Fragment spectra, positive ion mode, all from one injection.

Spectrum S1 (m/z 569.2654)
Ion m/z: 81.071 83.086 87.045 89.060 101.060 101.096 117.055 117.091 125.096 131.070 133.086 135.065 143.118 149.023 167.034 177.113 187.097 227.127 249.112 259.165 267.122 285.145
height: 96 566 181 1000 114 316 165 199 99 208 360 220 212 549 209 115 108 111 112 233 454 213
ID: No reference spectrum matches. No confident formula. Fragments with one fitting formula: 117.091 C6H13O2+, 117.055 C5H9O3+, 101.096 C6H13O+, 101.060 C5H9O2+, 89.060 C4H9O2+, 87.045 C4H7O2+, 83.086 C6H11+, 81.071 C6H9+. tR 4.3 min.

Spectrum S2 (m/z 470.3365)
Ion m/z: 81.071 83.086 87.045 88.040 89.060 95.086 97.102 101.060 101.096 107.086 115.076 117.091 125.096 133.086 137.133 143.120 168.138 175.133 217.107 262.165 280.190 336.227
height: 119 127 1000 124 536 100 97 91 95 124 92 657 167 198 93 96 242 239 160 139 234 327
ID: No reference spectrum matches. No confident formula. Fragments with one fitting formula: 137.133 C10H17+, 117.091 C6H13O2+, 115.076 C6H11O2+, 107.086 C8H11+, 101.096 C6H13O+, 101.060 C5H9O2+, 97.102 C7H13+, 95.086 C7H11+, 89.060 C4H9O2+, 88.040 C3H6NO2+, 87.045 C4H7O2+, 83.086 C6H11+, 81.071 C6H9+. tR 4.3 min.

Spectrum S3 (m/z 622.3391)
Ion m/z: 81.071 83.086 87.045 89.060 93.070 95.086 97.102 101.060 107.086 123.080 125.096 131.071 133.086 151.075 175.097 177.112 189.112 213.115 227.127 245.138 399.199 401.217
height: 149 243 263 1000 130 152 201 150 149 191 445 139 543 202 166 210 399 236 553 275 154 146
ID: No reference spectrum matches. Tentative formulas, best first: C36H48NO8+, score 0.11. Fragments with one fitting formula: 131.071 C6H11O3+, 107.086 C8H11+, 101.060 C5H9O2+, 97.102 C7H13+, 95.086 C7H11+, 93.070 C7H9+, 89.060 C4H9O2+, 87.045 C4H7O2+, 83.086 C6H11+, 81.071 C6H9+. tR 4.3 min.

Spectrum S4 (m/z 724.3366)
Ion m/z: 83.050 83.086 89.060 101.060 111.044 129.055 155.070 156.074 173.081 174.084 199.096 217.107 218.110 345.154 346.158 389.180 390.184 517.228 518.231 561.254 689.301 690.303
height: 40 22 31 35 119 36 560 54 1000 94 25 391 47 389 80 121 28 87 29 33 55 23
ion: [C5H7O+] - - - [C6H7O2+] - [C8H11O3+] - [C8H13O4+] - - [C10H17O5+] - [C16H25O8+] - [C18H29O9+] - [C24H37O12+] - - [C32H49O16+] -
ID: Likely formula C32H50O17 ([M+NH4]+, ion C32H54NO17+). Class: Carboxylic acids and derivatives. tR 4.3 min.

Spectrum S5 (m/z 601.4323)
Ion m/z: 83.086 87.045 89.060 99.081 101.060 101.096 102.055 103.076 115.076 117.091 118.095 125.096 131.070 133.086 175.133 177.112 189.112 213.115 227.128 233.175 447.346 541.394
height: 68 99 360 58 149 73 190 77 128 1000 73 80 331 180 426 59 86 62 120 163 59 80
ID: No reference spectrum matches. No confident formula. Fragments with one fitting formula: 117.091 C6H13O2+, 115.076 C6H11O2+, 103.076 C5H11O2+, 102.055 C4H8NO2+, 101.096 C6H13O+, 101.060 C5H9O2+, 99.081 C6H11O+, 89.060 C4H9O2+, 87.045 C4H7O2+, 83.086 C6H11+. tR 4.3 min.

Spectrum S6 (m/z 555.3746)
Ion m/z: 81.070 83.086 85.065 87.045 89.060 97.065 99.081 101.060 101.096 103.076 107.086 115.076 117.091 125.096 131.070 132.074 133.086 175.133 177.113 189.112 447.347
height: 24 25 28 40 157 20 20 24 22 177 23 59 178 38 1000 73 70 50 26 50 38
ion: - - - [C4H7O2+] [C4H9O2+] - - - - [C5H11O2+] - [C6H11O2+] [C6H13O2+] - [C6H11O3+] - - [C9H19O3+] - [C9H17O4+] -
ID: Ion formula probably C27H55O11+. Another ion of the same compound would help confirm this. tR 4.3 min.

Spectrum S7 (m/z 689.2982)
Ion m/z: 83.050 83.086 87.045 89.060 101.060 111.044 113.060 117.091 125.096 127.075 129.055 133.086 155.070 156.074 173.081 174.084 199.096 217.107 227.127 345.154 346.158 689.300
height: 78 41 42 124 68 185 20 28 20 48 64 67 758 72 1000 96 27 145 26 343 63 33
ion: [C5H7O+] [C6H11+] [C4H7O2+] [C4H9O2+] [C5H9O2+] [C6H7O2+] - - - [C7H11O2+] [C6H9O3+] - [C8H11O3+] - [C8H13O4+] - - [C10H17O5+] - [C16H25O8+] - [precursor]
ID: Ion formula probably C32H49O16+. tR 4.3 min.
Structure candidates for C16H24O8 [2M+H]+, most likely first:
1,4,11,14-tetraoxacycloicosane-5,10,15,20-tetrone, O=C1CCCCC(=O)OCCOC(=O)CCCCC(=O)OCCO1: 30%
something else: 70%

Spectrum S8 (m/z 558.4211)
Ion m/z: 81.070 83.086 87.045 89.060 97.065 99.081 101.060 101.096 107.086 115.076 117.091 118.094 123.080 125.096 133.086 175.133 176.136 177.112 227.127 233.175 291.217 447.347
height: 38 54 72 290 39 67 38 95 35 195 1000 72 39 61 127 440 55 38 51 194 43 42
ion: - [C6H11+] [C4H7O2+] [C4H9O2+] - [C6H11O+] - [C6H13O+] - [C6H11O2+] [C6H13O2+] - - - - [C9H19O3+] - - [C12H19O4+] [C12H25O4+] [C15H31O5+] -
ID: Tentatively PPG (9), CC(O)COC(C)COC(C)COC(C)COC(C)COC(C)COC(C)COC(C)COC(C)CO or a related isomer (C27H56O10, [M+NH4]+). tR 4.3 min.
Structure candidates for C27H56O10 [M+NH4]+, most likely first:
PPG (9), CC(O)COC(C)COC(C)COC(C)COC(C)COC(C)COC(C)COC(C)COC(C)CO: 35%
something else: 65%

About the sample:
Species: Homo sapiens
MS platform: Q Exactive
Preparation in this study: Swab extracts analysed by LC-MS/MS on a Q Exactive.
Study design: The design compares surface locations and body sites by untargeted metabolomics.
Material: skin swab
Project: MS Human habitat Group 3
Repository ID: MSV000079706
